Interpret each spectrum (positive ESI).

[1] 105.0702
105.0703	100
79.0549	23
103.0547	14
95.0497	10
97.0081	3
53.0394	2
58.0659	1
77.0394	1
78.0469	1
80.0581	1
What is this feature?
Composition C8H9+; not identified further. It comes off at 271 s.

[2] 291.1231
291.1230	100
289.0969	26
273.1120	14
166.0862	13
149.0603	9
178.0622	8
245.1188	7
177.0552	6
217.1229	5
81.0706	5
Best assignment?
Reads as metal adduct ion. It comes off at 269 s.

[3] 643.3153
275.1754	100	C16H23N2O2+
150.0913	93	C9H12NO+
500.2222	60	C26H34N3O5S+ (loss of C7H13NO2)
375.1371	44	C19H23N2O4S+
180.1020	38	C10H14NO2+
126.0914	35	C7H12NO+
335.1424	31
166.0689	28	C9H12NS+
83.0862	25	C6H11+
210.0582	23	C10H12NO2S+
What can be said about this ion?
Likely formula C33H46N4O7S ([M+H]+, ion C33H47N4O7S+). It comes off at 269 s.

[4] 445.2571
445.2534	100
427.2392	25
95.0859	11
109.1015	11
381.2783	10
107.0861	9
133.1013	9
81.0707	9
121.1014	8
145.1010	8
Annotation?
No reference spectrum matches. Formula: undetermined. Low-mass fragments fit 145.1010 C11H13+, 133.1013 C10H13+, 121.1014 C9H13+, 109.1015 C8H13+, 107.0861 C8H11+, 95.0859 C7H11+, 81.0707 C6H9+. It comes off at 271 s.

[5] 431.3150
413.3106	100
107.0860	58	C8H11+
95.0861	51	C7H11+
159.1168	44	C12H15+
109.1016	44	C8H13+
81.0706	43	C6H9+
121.1016	40	C9H13+
161.1325	38	C12H17+
133.1013	37	C10H13+
431.3207	37	precursor
Which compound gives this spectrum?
Composition C27H43O4+; not identified further. Likely class: Steroids and steroid derivatives. It comes off at 266 s.

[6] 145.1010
145.1013	100	precursor
122.0195	26
117.0702	16	C9H9+ (loss of C2H4)
105.0703	11	C8H9+ (loss of C3H4)
130.0785	7	C10H10+•
129.0705	7	C10H9+ (loss of CH4)
91.0548	6	C7H7+ (loss of C4H6)
143.0857	4
121.9665	4
97.0081	2
Identity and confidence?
Composition C11H13+; not identified further. It comes off at 272 s.
Chance of each structure for C11H14O [M+H-H2O]+: 4% 4-methyl-1,2,3,4-tetrahydronaphthalen-1-ol, CC1CCC(O)c2ccccc21 | 4% 1-methyl-3,4-dihydro-2H-naphthalen-1-ol, CC1(O)CCCc2ccccc21 | 3% 2,2-dimethyl-1,3-dihydroinden-1-ol, CC1(C)Cc2ccccc2C1O | 89% other

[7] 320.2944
320.2949	100	precursor
91.0548	40	C7H7+
228.2326	20	C14H30NO+ (loss of C7H8)
58.0660	14	C3H8N+
95.0862	9	C7H11+
159.1167	9	C12H15+ (loss of C9H23NO)
109.1015	9	C8H13+
180.1015	8
107.0859	6	C8H11+
209.1331	6
What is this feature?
Likely benzyl-(12-hydroxydodecyl)-dimethylazanium, C[N+](C)(CCCCCCCCCCCCO)Cc1ccccc1 or a close isomer (C21H38NO, [M]+). Likely class: Benzene and substituted derivatives. This scan alone may not settle the call. It comes off at 268 s.
Chance of each structure for C21H38NO [M]+: 75% benzyl-(12-hydroxydodecyl)-dimethylazanium, C[N+](C)(CCCCCCCCCCCCO)Cc1ccccc1 | 25% other

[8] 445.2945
427.2826	100
409.2701	71
95.0859	65	C7H11+
145.1012	60	C11H13+
107.0863	55	C8H11+
81.0705	54	C6H9+
109.1017	50	C8H13+
133.1015	47	C10H13+
121.1016	45	C9H13+
159.1169	45	C12H15+
Annotation?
Composition C27H41O5+; not identified further. It comes off at 267 s.

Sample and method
Source: Rattus norvegicus
Acquired on: Q Exactive
Material: feces
Time: time point 3
Sleep: sleep deprivation
Latitude and longitude as deposited: 42.06 N, 87.67 W
Strain: Sprague Dawley
Treatment: control diet
Method: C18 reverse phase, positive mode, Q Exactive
Extract: methanol-water methanol-water (1:1)
Project: ONR Primary - Stool and Plasma
MassIVE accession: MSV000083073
